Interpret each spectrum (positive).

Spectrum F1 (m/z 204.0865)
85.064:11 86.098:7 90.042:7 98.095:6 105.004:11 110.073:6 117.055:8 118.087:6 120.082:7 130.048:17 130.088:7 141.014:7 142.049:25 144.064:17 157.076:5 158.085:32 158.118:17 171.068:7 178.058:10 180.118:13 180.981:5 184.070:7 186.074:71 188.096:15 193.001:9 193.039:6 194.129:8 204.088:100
The ion is C8H14NO5+. This scan alone may not settle the call. Elutes at 26 s.

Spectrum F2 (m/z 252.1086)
84.044:8[C4H6NO+] 84.080:8[C5H10N+] 86.099:8 105.077:13 113.960:10 126.051:8 127.038:15[C4H5N3O2+•] 132.072:10 136.063:100[C5H6N5+] 137.046:57[C5H5N4O+] 150.034:12 151.085:10[C6H9N5+•] 152.036:10[C7H6NO3+] 152.069:15[C6H8N4O+•] 153.039:17 157.100:12 166.056:10 177.078:9[C8H9N4O+ (loss of C2H5NO2)] 178.076:11 187.954:8 199.095:9 201.128:8 204.087:8[C9H10N5O+ (loss of CH4O2)] 208.086:9 211.120:9 231.130:10 237.134:8 252.108:38[precursor]
Tentative composition C10H14N5O3+. Confidence 0.87. Elutes at 27 s.
Chance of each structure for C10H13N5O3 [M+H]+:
- cordycepin, Nc1ncnc2c1ncn2C1OC(CO)CC1O, p=10%
- Oxetanocin A, Nc1ncnc2c1ncn2C1OC(CO)C1CO, p=5%
- 5'-deoxyadenosine, CC1OC(n2cnc3c(N)ncnc32)C(O)C1O, p=4%
- something else, p=81%

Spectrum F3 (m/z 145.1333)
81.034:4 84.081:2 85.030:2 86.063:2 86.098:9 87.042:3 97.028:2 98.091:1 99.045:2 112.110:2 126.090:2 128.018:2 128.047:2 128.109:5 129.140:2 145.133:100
Ion C7H17N2O+, likely [M+H]+ of C7H16N2O; structure open. Elutes at 23 s.

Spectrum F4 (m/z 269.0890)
120.085:9 123.043:8 131.048:4 132.103:10 132.966:5 136.059:12 137.046:100[C5H5N4O+] 138.045:17 141.054:5 151.076:5 151.977:5 152.058:35[C7H8N2O2+•] 152.107:5 153.036:10 162.034:7 180.115:6 194.084:5 197.064:6 198.071:5 203.053:5 203.096:6 216.990:8 222.110:5 224.098:6 224.130:5 227.090:6 239.155:5 267.138:8
Ion C10H13N4O5+, likely [M+H]+ of C10H12N4O5; structure open. Confidence 0.87. Elutes at 28 s.
Chance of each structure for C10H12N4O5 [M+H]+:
- Allopurinol riboside, OCC1OC(n2ncc3c(O)ncnc32)C(O)C1O, p=11%
- Inosine, O=c1nc[nH]c2c1ncn2C1OC(CO)C(O)C1O, p=7%
- something else, p=82%

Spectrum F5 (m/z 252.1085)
95.049:7[C6H7O+] 114.068:6 116.070:6[C5H10NO2+] 118.083:7 119.038:7 123.999:6 129.984:7 132.107:10 135.031:7[C5H3N4O+] 136.062:100[C5H6N5+] 137.019:6 137.045:66[C5H5N4O+] 140.085:6 150.049:13 151.061:7[C6H7N4O+] 153.036:7 160.074:7 162.059:7 163.053:7 175.038:6 176.073:6 188.193:11 210.022:8 214.065:7 215.104:6 226.022:7 235.112:6 237.090:6
Ion C10H14N5O3+, likely [M+H]+ of C10H13N5O3; structure open. Likely class: Imidazopyrimidines. Confidence 0.87. Elutes at 29 s.
Chance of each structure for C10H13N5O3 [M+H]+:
- cordycepin, Nc1ncnc2c1ncn2C1OC(CO)CC1O, p=16%
- 5'-deoxyadenosine, CC1OC(n2cnc3c(N)ncnc32)C(O)C1O, p=6%
- Oxetanocin A, Nc1ncnc2c1ncn2C1OC(CO)C1CO, p=5%
- something else, p=73%

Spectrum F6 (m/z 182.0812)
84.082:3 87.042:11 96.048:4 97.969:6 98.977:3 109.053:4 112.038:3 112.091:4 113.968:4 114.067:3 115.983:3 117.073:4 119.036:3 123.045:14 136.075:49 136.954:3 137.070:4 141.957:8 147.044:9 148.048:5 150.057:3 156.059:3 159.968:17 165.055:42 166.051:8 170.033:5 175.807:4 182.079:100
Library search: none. Formula: undetermined. Losses from the precursor: NH3 to 165.055, H2O + NH3 to 147.044, CH2O2 to 136.075. By mass alone: 123.045 C7H7O2+, 84.082 C5H10N+. Elutes at 22 s.

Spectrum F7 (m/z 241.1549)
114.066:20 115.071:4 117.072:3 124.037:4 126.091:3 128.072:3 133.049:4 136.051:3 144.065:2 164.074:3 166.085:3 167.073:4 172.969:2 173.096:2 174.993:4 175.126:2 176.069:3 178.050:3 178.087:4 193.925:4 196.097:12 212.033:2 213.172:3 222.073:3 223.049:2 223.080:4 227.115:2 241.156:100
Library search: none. Formula: undetermined. Losses from the precursor: C2H7N to 196.097. By mass alone: 128.072 C6H10NO2+. Elutes at 27 s.

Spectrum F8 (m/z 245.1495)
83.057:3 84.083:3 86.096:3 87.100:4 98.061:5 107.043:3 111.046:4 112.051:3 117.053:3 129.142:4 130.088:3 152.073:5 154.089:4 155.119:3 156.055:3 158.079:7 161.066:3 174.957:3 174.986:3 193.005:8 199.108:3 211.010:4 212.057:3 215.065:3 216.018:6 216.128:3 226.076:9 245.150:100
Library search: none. Formula: undetermined. Losses from the precursor: C2H6O to 199.108. By mass alone: 98.061 C5H8NO+, 86.096 C5H12N+. Possible markers: 86.096 (leucine or isoleucine immonium). Elutes at 26 s.

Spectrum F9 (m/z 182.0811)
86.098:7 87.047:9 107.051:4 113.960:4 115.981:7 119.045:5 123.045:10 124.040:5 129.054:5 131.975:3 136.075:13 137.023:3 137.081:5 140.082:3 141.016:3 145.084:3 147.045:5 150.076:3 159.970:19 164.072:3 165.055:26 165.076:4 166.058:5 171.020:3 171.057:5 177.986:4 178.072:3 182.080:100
Ion C9H12NO3+, likely [M+H]+ of C9H11NO3; structure open. Elutes at 23 s.

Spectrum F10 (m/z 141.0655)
81.044:4[C4H5N2+ (loss of C2H4O2)] 86.070:2 95.063:3 97.970:2 98.985:2 112.043:2 115.982:2 122.022:4 122.042:2 122.057:1 123.022:4 123.056:41[C6H7N2O+ (loss of H2O)] 124.039:2[C6H6NO2+ (loss of NH3)] 131.975:2 132.053:2 141.066:100[precursor]
Ion C6H9N2O2+, likely [M+H]+ of C6H8N2O2; structure open. This scan alone may not settle the call. Confidence 0.88. Elutes at 21 s.
Chance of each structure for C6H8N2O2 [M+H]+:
- Methylimidazoleacetic acid, Cn1cnc(CC(=O)O)c1, p=19%
- 5-amino-4-methylidene-2,3-dihydropyrrole-2-carboxylic acid, C=C1CC(C(=O)O)N=C1N, p=4%
- something else, p=77%

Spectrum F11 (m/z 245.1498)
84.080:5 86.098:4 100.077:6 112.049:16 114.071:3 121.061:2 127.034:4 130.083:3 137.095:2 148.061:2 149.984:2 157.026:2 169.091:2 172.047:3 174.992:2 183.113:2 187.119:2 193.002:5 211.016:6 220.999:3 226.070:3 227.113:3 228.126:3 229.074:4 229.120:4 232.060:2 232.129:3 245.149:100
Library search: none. Formula: undetermined. By mass alone: 100.077 C5H10NO+, 84.080 C5H10N+. Possible markers: 84.080 (lysine or pipecolate immonium). Elutes at 23 s.

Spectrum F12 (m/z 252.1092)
99.045:5[C5H7O2+] 117.055:7[C5H9O3+] 120.065:5 122.051:5 128.108:6[C7H14NO+] 134.057:7[C3H8N3O3+] 136.061:100 137.046:93[C5H5N4O+] 137.094:10[C7H11N3+•] 138.053:10[C5H6N4O+•] 140.081:5[C6H10N3O+] 146.054:7 150.056:9[C8H8NO2+] 150.082:9 156.075:6 166.049:5 188.051:7 188.072:8 190.961:8 204.983:6 207.087:16[C9H11N4O2+ (loss of CH3NO)] 213.986:11 219.041:5 229.066:7 232.145:6 233.090:9 235.070:10 252.106:24
Tentative composition C10H14N5O3+. Confidence 0.60. Elutes at 28 s.
Chance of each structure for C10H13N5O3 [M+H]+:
- cordycepin, Nc1ncnc2c1ncn2C1OC(CO)CC1O, p=5%
- Oxetanocin A, Nc1ncnc2c1ncn2C1OC(CO)C1CO, p=4%
- Nc1ncc2ncn(CCC(CO)C(=O)O)c2n1 (in silico), p=3%
- something else, p=88%

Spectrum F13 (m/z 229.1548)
100.076:6[C5H10NO+] 112.051:4 114.090:1[C6H12NO+] 124.077:1 142.087:10[C7H12NO2+ (loss of C4H9NO)] 143.091:1 170.082:1[C8H12NO3+ (loss of C3H9N)] 171.150:1[C9H19N2O+ (loss of C2H2O2)] 213.162:1 229.154:100[precursor]
Ion C11H21N2O3+, likely [M+H]+ of C11H20N2O3; structure open. Confidence 0.76. Elutes at 17 s.

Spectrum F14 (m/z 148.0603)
77.006:4 84.045:37[C4H6NO+ (loss of CH2O2 + H2O)] 87.043:2 88.038:2 102.056:27[C4H8NO2+ (loss of CH2O2)] 102.093:2 103.094:3 104.054:8 112.017:3 112.043:4 119.083:3 121.021:3 122.062:2 129.066:3 130.050:29[C5H8NO3+ (loss of H2O)] 130.080:4 133.032:20 146.142:3 148.061:100[precursor]
[M+H]+ of C5H9NO4, probably glutamic acid, NC(CCC(=O)O)C(=O)O. Likely class: Carboxylic acids and derivatives. This scan alone may not settle the call. Confidence 0.86. Elutes at 24 s.
Chance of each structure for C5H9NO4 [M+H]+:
- glutamic acid, NC(CCC(=O)O)C(=O)O, p=86%
- something else, p=14%

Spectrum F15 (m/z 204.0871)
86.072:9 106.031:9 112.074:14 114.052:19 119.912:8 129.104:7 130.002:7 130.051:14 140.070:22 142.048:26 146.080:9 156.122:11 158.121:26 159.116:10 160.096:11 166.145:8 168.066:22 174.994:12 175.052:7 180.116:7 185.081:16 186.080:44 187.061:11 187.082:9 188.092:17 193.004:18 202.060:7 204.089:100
Ion C8H14NO5+, likely [M+H]+ of C8H13NO5; structure open. Elutes at 25 s.

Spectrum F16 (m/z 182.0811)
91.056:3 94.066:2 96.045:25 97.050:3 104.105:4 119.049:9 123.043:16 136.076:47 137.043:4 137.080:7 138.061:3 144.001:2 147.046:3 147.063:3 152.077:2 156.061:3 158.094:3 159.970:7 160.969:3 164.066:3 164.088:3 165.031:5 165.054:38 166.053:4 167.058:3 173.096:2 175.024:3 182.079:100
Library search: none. Formula candidates: C9H12NO3+, score 0.91. The first would be C9H11NO3 as [M+H]+. If C9H12NO3+: fragments: 165.054 C9H9O3+, 136.076 C8H10NO+, 119.049 C8H7O+, 96.045 C5H6NO+, 94.066 C6H8N+. Losses from the precursor: NH3 to 165.054, CH2O2 to 136.076. Elutes at 21 s.

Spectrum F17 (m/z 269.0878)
97.030:3 112.040:4 122.058:5 126.068:4 129.059:4 136.061:27[C4H10NO4+] 137.046:100[C5H5N4O+] 138.047:6 141.016:4 152.028:4 152.054:19 155.048:4 157.030:4 166.056:4 177.112:4 182.084:7 184.109:4 195.084:4 197.051:7 206.080:5 208.066:5 214.055:5 224.130:4 244.989:5 250.095:4 252.095:5 253.071:4 261.120:4
Ion C10H13N4O5+, likely [M+H]+ of C10H12N4O5; structure open. Confidence 0.80. Elutes at 29 s.
Chance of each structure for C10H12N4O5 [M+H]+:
- Allopurinol riboside, OCC1OC(n2ncc3c(O)ncnc32)C(O)C1O, p=25%
- Inosine, O=c1nc[nH]c2c1ncn2C1OC(CO)C(O)C1O, p=5%
- 2-(hydroxymethyl)-5-purin-9-yloxyoxolane-3,4-diol, OCC1OC(On2cnc3cncnc32)C(O)C1O, p=4%
- something else, p=66%

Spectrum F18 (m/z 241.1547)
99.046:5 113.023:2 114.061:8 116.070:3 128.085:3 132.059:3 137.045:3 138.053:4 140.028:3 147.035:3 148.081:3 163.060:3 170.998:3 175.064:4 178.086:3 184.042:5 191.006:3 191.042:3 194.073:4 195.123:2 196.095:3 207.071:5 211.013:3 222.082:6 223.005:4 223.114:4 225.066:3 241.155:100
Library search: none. Formula: undetermined. By mass alone: 116.070 C5H10NO2+, 113.023 C5H5O3+. Elutes at 25 s.

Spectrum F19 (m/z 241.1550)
84.051:2 101.029:2 110.074:2 113.067:2 114.067:24 123.043:2[C7H7O2+] 129.108:2 134.058:2 154.047:2 162.059:2 165.102:2[C9H13N2O+ (loss of C3H8O2)] 176.093:3[C10H12N2O+•] 177.049:2 177.110:2 179.105:2 196.076:2 196.096:4[C10H14NO3+ (loss of C2H7N)] 198.075:2 203.970:2 208.096:2 210.125:2 213.133:2 222.086:2 222.283:2 224.094:2 229.127:2 232.051:2 241.155:100[precursor]
Tentative composition C12H21N2O3+. Confidence 0.58. Elutes at 24 s.

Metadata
Organism or sample type: Mus musculus
Mass spectrometer: maXis
Preparation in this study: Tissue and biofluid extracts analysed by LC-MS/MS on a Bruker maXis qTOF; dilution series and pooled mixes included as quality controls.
Treatment: poly I:C, Streptococcus
Material: cecum
Dataset: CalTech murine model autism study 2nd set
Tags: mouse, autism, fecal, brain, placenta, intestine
